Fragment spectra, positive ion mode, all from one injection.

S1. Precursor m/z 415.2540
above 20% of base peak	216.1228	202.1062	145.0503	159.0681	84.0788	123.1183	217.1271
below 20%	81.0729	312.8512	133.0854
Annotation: By mass alone: 123.1183 C9H15+. RT = 3.0 min

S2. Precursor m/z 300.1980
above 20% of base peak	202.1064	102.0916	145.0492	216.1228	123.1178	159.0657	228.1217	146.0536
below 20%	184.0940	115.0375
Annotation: By mass alone: 123.1178 C9H15+. RT = 3.0 min

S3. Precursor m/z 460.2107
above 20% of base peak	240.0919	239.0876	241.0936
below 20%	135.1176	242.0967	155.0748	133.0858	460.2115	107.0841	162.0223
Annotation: Tentative formulas, best first: C21H35NO8P+ (score 0.11, explains 80%). By mass alone: 135.1176 C10H15+. RT = 3.1 min

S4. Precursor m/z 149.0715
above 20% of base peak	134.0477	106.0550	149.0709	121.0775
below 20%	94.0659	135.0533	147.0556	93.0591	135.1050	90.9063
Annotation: Losses from the precursor: CO to 121.0775. By mass alone: 94.0659 C6H8N+. RT = 3.2 min

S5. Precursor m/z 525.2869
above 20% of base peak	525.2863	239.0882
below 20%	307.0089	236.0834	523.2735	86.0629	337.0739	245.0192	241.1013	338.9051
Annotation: Tentative composition C22H46NaO12+. This ion alone may not settle the call. RT = 3.2 min

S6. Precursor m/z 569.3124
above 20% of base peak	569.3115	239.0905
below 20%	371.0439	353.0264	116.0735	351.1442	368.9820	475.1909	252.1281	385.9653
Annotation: Tentative composition C24H50NaO13+. This ion alone may not settle the call. RT = 3.3 min

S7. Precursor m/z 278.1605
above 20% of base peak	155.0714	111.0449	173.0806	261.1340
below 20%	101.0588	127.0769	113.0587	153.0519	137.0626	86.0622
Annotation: Tentative formulas, best first: C12H24NO6+ (score 0.47, explains 50%). Losses from the precursor: NH3 to 261.1340. RT = 3.4 min

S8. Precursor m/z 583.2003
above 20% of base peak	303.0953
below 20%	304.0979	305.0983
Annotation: Tentative formulas, best first: C25H36NaO14+ (score 0.09, explains 100%). RT = 3.5 min

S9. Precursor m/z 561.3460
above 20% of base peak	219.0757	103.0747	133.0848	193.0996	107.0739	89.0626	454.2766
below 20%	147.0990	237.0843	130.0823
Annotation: Tentative composition C25H53O13+. This ion alone may not settle the call. Some main peaks are unassigned, so the spectrum may be mixed. RT = 3.5 min

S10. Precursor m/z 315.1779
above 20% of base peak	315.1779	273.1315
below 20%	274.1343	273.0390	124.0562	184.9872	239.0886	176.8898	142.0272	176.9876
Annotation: Losses from the precursor: C3H6 to 273.1315. RT = 3.7 min

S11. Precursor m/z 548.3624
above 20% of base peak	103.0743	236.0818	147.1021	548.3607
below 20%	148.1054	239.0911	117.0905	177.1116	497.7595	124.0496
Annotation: Not annotated. RT = 3.8 min

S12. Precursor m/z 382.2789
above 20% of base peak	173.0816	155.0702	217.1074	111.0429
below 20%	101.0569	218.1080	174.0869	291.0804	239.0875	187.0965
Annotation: Tentative formulas, best first: C18H40NO7+ (score 0.22, explains 49%). RT = 3.8 min

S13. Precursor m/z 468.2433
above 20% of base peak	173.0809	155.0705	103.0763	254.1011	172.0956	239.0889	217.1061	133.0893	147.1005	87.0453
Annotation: The ion is C20H38NO11+. A better scan would help confirm this. Confidence 0.95. RT = 4.1 min

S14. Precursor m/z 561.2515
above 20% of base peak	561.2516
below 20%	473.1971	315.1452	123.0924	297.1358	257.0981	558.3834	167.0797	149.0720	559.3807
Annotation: Ion C24H42NaO13+, likely [M+Na]+ of C24H42O13; structure open. Class: Carboxylic acids and derivatives. This ion alone may not settle the call. Confidence 0.87. RT = 4.1 min

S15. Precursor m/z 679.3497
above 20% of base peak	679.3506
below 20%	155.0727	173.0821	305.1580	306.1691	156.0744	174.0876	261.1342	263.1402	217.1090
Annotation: Ion C30H56NaO15+, likely [M+Na]+ of C30H56O15; structure open. This ion alone may not settle the call. Confidence 0.78. RT = 4.3 min

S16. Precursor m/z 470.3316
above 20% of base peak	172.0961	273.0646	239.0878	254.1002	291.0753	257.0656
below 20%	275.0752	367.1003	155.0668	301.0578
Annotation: Not annotated. RT = 4.4 min

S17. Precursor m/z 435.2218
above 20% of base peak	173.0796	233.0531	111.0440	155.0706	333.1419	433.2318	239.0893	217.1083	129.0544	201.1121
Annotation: Ion C20H35O10+, likely [M+H]+ of C20H34O10; structure open. A better scan would help confirm this. Confidence 0.86. RT = 4.4 min

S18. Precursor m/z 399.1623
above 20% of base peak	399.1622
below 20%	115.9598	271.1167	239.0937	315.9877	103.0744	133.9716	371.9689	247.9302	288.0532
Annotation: The ion is C17H28NaO9+. This ion alone may not settle the call. RT = 4.5 min

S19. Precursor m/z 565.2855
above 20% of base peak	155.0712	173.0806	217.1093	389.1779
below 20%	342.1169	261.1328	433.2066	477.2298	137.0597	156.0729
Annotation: Fragments: 389.1779 C18H29O9+, 217.1093 C10H17O5+, 173.0806 C8H13O4+. Tentative composition C26H45O13+. Confidence 0.58. RT = 4.8 min

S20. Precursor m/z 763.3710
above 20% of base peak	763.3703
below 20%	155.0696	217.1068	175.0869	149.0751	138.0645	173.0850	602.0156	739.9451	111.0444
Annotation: Not annotated. RT = 5.0 min

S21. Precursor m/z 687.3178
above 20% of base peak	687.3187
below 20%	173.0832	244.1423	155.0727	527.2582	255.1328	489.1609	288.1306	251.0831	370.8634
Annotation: Tentative composition C31H52NaO15+. This ion alone may not settle the call. RT = 5.6 min

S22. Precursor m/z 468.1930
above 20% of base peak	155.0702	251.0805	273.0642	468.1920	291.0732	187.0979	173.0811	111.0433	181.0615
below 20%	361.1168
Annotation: Tentative formulas, best first: C25H30N3O4S+ (score 0.13, explains 92%). RT = 5.8 min

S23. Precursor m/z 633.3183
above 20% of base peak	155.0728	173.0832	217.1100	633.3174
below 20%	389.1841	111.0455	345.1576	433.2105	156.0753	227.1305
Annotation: Fragments: 389.1841 C18H29O9+, 111.0455 C6H7O2+. Tentative composition C30H49O14+. Some main peaks are unassigned, so the spectrum may be mixed. RT = 5.9 min

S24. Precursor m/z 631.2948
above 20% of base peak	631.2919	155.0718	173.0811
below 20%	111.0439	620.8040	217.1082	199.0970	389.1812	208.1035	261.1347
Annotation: Tentative formulas, best first: C30H47O14+ (score 0.17, explains 70%). RT = 6.0 min

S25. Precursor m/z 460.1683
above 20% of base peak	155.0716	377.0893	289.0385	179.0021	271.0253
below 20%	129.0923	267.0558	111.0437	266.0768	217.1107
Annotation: Unknown. RT = 6.0 min

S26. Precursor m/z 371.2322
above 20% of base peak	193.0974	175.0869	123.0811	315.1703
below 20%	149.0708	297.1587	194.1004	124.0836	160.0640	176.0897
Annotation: Assigned ions: 193.0974 C10H13N2O2+, 175.0869 C10H11N2O+, 123.0811 C8H11O+. Ion C22H31N2O3+, likely [M+H]+ of C22H30N2O3; structure open. Confidence 0.89. RT = 6.2 min

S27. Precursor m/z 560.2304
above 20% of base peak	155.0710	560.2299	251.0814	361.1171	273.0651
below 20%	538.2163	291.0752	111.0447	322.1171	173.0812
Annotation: Tentative formulas, best first: C25H38NO13+ (score 0.20, explains 83%). RT = 6.4 min

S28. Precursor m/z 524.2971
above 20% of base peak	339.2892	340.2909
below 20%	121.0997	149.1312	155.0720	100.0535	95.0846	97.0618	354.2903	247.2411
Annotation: Fragments: 339.2892 C21H39O3+, 247.2411 C18H31+, 149.1312 C11H17+, 121.0997 C9H13+, 95.0846 C7H11+. Tentative composition C24H47NO9P+. Confidence 0.89. RT = 6.5 min

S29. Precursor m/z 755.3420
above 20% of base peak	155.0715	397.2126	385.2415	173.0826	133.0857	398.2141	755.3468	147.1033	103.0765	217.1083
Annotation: Unknown. RT = 6.6 min

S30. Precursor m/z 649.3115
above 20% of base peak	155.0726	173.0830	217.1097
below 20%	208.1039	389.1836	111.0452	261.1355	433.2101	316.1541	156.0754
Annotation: Assigned ions: 389.1836 C18H29O9+, 217.1097 C10H17O5+, 173.0830 C8H13O4+. Tentative composition C30H49O15+. Confidence 0.66. RT = 6.7 min.
Possible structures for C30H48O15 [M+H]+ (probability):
- 22% O=C1CCCCC(=O)OCCOCCOC(=O)CCCCC(=O)OCCOCCOC(=O)CCCCC(=O)OCCOCCO1 (in silico)
- 78% other

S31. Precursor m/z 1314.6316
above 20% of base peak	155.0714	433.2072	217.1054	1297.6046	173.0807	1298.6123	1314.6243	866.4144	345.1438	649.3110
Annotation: Losses from the precursor: NH3 to 1297.6046. RT = 6.7 min

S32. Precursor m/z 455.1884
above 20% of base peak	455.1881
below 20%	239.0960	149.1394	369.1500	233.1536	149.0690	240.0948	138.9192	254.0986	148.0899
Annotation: By mass alone: 149.1394 C5H17N4O+. RT = 6.8 min

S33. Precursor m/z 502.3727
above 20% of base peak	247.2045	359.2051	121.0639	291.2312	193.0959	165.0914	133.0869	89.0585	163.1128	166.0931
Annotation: Assigned ions: 359.2051 C18H31O7+, 247.2045 C17H27O+, 165.0914 C10H13O2+, 121.0639 C8H9O+. Tentative composition C27H52NO7+. Confidence 0.76. RT = 7.2 min

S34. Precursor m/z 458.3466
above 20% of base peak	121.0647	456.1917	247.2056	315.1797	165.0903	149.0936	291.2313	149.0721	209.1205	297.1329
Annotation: Peaks explained: 315.1797 C16H27O6+, 247.2056 C17H27O+, 121.0647 C8H9O+. Tentative composition C25H48NO6+. Some main peaks are unassigned, so the spectrum may be mixed. RT = 7.3 min

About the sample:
MS platform: maXis
Method: C18 reversed phase, positive mode, LC-MS/MS, maXis Impact
Run type: blank
Title: Swab background analysis of catchall buccal swabs
Tags: Swab background
Accession: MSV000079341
